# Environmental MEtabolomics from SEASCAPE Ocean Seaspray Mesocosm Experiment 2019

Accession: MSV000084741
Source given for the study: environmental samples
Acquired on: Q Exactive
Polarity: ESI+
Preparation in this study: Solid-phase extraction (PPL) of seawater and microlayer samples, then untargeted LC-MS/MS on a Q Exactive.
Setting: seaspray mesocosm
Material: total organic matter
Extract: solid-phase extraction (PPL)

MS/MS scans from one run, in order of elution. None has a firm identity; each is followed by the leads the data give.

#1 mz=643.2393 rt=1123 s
104.1068 999 C5H14NO+
105.1101 114
132.1019 252 C6H14NO2+
184.0733 174
469.1866 253
470.1919 141 C24H28N3O7+ loss of C10H7NO2
483.2029 323 C28H27N4O4+ loss of C6H8O5
484.2090 290
495.2405 107 C32H33NO4+•
510.1830 249
511.2369 458
512.2391 277
521.2180 376
522.2244 205
539.2289 293
540.2326 116
541.2058 120
555.2247 157
556.2313 832
557.2346 265
565.2070 176 C32H29N4O6+ loss of C2H6O3
583.2184 244 C32H31N4O7+ loss of C2H4O2
What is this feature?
Likely formula C34H34N4O9 ([M+H]+, ion C34H35N4O9+). (p = 0.80)

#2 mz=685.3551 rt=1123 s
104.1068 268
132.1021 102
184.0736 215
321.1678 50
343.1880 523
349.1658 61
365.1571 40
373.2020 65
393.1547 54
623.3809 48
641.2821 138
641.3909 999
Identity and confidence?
Best ion formula, uncertain: C36H54NaO11+. A better scan would help confirm this. Some main peaks are unassigned, so the spectrum may be mixed.

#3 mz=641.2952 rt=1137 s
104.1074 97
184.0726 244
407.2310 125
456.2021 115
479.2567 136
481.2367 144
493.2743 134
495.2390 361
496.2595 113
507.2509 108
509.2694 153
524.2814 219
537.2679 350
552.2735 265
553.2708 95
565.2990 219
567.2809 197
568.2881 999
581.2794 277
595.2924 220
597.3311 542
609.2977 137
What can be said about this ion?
Best ion formula, uncertain: C35H45O11+.

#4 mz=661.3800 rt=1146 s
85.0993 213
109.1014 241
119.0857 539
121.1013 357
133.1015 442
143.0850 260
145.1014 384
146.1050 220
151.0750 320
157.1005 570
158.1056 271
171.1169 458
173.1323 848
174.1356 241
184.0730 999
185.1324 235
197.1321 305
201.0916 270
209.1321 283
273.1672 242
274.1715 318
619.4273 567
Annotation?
Small ions: 173.1323 C13H17+, 171.1169 C13H15+, 157.1005 C12H13+, 145.1014 C11H13+, 143.0850 C11H11+, 133.1015 C10H13+, 121.1013 C9H13+, 119.0857 C9H11+, 109.1014 C8H13+.

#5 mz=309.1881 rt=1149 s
57.0697 11
146.0721 11
151.0578 12
179.0524 376 C10H11OS+ loss of C8H18O
195.0837 23
197.0632 30
235.1159 14
253.1255 999 C14H21O2S+ loss of C4H8
309.1886 21 C18H29O2S+ (precursor)
Best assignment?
Best ion formula, uncertain: C18H29O2S+. (p = 0.68)

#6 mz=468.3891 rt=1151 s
57.0695 21
71.0854 32
85.1009 24
87.0444 18
89.0595 999
107.0701 55 C4H11O3+
130.0868 15
133.0859 775
151.0962 35
177.1121 113
184.0744 20
195.1231 34
239.1486 44 C10H23O6+
283.1751 97 C12H27O7+ loss of C12H27N
Annotation?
Likely formula C24H50O7 ([M+NH4]+, ion C24H54NO7+). Class: Organooxygen compounds. (p = 0.83).
Possible structures for C24H50O7 [M+NH4]+ (probability): Hexaethylene glycol monododecyl ether, CCCCCCCCCCCCOCCOCCOCCOCCOCCOCCO 0.38; CCCCCCCCCCC(C)OCCOCCOCCOCCOCCOCCO (in silico) 0.05; other 0.57

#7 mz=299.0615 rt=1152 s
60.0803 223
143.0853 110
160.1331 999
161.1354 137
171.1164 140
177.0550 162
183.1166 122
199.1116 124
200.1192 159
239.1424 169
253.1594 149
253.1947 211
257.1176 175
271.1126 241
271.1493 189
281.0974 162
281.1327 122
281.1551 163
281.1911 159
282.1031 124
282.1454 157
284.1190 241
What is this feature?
Small ions: 60.0803 C3H10N+.

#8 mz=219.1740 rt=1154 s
159.1166 5 C12H15+ loss of C3H8O
187.0873 7
203.1432 110 C14H19O+ loss of CH4
219.1744 999 C15H23O+ (precursor)
Annotation?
Likely formula C15H22O ([M+H]+, ion C15H23O+). (p = 0.72)
